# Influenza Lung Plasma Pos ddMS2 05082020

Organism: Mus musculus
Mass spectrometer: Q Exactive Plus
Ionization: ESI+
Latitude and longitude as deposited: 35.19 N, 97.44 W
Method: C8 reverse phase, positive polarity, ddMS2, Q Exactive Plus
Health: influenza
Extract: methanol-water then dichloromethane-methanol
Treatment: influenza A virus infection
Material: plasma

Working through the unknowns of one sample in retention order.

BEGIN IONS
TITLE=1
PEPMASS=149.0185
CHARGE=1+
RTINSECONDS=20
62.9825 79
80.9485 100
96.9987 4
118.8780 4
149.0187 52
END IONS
Likely inorganic or metal-containing ion. Confidence 0.65.

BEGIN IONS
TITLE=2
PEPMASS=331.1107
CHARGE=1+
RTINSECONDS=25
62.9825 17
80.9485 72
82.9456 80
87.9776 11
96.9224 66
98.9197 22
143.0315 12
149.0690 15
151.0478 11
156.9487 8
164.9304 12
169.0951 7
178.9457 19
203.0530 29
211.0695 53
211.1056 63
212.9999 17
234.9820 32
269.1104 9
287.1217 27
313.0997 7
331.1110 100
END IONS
Composition C11H20N2NaO8+; not identified further. Another ion of the same compound would help confirm this.

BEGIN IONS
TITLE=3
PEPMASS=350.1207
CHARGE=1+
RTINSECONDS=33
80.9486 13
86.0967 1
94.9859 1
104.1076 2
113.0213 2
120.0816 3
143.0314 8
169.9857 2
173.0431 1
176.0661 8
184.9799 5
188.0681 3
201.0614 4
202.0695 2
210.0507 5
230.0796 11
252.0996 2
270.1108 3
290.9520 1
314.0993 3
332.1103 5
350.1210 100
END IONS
Likely formula C15H21NO7 ([M+Na]+, ion C15H21NNaO7+). Confidence 0.95.
Peaks:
350.1210 = precursor
332.1103 = C15H19NNaO6+ loss of H2O
270.1108 = C14H17NNaO3+ loss of CH4O4
230.0796 = C11H13NNaO3+
202.0695 = C6H13NNaO5+
188.0681 = C9H11NNaO2+
173.0431 = C5H10NaO5+
143.0314 = C4H8NaO4+
120.0816 = C8H10N+
113.0213 = C3H6NaO3+
104.1076 = C5H14NO+
86.0967 = C5H12N+
